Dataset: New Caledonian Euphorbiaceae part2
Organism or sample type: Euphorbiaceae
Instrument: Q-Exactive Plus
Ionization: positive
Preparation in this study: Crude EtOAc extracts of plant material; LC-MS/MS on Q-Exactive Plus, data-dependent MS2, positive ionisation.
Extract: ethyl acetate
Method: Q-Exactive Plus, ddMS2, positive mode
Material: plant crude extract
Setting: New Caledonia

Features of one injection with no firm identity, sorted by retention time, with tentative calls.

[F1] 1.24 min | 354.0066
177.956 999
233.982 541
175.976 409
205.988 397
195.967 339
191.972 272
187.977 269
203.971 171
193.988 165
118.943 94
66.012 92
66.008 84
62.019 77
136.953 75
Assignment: Reads as inorganic or metal-containing ion.

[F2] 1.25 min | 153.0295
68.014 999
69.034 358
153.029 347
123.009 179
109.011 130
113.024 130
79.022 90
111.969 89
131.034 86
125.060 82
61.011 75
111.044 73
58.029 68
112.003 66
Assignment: Small ions: 112.003 C4H2NO3+, 69.034 C4H5O+, 68.014 C3H2NO+, 58.029 C2H4NO+.

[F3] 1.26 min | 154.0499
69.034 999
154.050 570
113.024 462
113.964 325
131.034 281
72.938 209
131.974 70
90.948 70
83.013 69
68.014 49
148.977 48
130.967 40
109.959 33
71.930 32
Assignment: Small ions: 113.024 C5H5O3+, 83.013 C4H3O2+, 69.034 C4H5O+.

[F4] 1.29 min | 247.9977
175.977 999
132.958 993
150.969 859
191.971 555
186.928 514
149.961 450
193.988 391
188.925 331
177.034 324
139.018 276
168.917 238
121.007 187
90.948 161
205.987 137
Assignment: Reads as inorganic or metal-containing ion.

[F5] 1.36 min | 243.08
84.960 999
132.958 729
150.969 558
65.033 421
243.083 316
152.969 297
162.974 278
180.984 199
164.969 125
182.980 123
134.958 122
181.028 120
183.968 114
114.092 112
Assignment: Not annotated.

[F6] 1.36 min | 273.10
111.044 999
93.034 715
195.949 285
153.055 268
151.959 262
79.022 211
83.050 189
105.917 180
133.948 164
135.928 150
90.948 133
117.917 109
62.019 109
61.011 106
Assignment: Small ions: 93.034 C6H5O+, 83.050 C5H7O+.

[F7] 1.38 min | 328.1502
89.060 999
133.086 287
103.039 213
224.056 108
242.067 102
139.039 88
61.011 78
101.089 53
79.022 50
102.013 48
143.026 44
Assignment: Small ions: 103.039 C4H7O3+, 89.060 C4H9O2+. Possible markers: 89.060 (polyethylene glycol unit).

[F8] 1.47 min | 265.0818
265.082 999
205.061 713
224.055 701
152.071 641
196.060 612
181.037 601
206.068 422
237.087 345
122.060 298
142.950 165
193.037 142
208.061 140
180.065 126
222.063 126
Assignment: Not annotated.

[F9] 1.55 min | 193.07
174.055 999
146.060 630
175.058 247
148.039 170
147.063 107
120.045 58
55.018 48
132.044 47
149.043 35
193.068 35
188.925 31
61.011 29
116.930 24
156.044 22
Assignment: The ion is C10H10NO3+. What was isolated is the M+1 isotope of that ion.

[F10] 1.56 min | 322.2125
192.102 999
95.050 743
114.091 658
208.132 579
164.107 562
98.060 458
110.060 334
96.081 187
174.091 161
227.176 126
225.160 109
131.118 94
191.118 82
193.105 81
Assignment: Small ions: 98.060 C5H8NO+, 96.081 C6H10N+, 95.050 C6H7O+.

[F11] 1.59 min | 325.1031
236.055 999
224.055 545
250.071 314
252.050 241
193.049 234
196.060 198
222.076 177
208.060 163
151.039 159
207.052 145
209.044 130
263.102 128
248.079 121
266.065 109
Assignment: Unknown.

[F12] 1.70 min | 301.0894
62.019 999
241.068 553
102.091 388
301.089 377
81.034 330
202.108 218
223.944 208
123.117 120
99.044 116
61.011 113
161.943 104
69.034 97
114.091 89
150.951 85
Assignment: Small ions: 99.044 C5H7O2+, 81.034 C5H5O+, 69.034 C4H5O+.

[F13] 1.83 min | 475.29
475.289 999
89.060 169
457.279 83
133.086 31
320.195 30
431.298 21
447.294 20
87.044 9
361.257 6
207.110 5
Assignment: Small ions: 89.060 C4H9O2+, 87.044 C4H7O2+. Possible markers: 89.060 (polyethylene glycol unit).

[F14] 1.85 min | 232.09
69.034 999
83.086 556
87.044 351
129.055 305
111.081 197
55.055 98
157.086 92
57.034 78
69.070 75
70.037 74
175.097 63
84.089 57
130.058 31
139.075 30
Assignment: The ion is C10H15O6+. What was isolated is the M+1 isotope of that ion.

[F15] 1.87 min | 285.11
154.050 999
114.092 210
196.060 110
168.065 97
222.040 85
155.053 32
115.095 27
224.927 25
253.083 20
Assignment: No confident match or formula.

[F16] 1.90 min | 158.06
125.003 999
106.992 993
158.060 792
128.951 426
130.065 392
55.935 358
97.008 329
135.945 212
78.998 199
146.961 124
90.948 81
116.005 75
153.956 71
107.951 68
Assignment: Small ions: 130.065 C9H8N+. Possible markers: 130.065 (indole methylene).

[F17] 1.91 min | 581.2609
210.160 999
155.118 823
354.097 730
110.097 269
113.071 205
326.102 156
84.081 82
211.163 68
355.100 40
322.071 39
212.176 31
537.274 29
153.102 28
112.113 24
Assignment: Small ions: 113.071 C5H9N2O+, 110.097 C7H12N+, 84.081 C5H10N+.

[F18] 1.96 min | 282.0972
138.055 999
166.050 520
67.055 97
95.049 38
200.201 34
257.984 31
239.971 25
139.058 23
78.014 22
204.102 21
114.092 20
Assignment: Small ions: 67.055 C5H7+.

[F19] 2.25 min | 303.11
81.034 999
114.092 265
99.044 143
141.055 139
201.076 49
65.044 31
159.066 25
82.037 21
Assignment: Small ions: 99.044 C5H7O2+, 81.034 C5H5O+.

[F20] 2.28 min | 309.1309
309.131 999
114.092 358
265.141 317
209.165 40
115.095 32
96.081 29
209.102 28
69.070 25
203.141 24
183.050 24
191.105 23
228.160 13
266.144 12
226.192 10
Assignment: Small ions: 96.081 C6H10N+, 69.070 C5H9+.

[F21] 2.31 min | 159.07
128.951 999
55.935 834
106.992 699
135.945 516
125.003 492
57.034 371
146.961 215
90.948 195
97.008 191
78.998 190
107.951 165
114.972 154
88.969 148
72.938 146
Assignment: No confident match or formula.

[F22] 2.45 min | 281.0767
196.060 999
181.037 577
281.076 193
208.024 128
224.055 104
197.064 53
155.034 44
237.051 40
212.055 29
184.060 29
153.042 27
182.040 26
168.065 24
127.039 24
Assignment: No annotation.

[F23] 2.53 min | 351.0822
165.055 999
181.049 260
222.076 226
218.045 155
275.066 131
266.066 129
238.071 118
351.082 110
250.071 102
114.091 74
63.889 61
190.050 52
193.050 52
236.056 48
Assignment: No annotation.

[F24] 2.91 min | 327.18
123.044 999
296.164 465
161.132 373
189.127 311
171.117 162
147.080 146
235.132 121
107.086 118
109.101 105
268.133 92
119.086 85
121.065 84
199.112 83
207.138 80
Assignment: Small ions: 161.132 C12H17+, 119.086 C9H11+, 109.101 C8H13+, 107.086 C8H11+.

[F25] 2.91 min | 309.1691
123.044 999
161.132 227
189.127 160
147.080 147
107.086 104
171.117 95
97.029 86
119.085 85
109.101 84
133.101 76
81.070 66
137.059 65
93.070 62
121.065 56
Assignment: Small ions: 171.117 C13H15+, 161.132 C12H17+, 119.085 C9H11+, 109.101 C8H13+, 107.086 C8H11+, 93.070 C7H9+, 81.070 C6H9+.

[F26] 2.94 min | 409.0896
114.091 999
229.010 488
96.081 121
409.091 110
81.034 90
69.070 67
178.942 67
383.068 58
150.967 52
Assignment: Small ions: 96.081 C6H10N+, 81.034 C5H5O+, 69.070 C5H9+.

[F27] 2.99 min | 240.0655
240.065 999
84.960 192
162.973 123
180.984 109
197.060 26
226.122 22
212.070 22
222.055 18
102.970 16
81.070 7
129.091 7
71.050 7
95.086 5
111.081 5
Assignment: No annotation.

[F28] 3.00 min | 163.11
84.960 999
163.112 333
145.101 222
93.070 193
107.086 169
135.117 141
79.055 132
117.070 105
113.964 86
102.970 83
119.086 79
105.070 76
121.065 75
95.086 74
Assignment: Small ions: 145.101 C11H13+, 135.117 C10H15+, 119.086 C9H11+, 117.070 C9H9+, 107.086 C8H11+, 105.070 C8H9+, 95.086 C7H11+, 93.070 C7H9+.

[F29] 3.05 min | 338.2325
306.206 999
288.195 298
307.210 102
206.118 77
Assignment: Unknown.
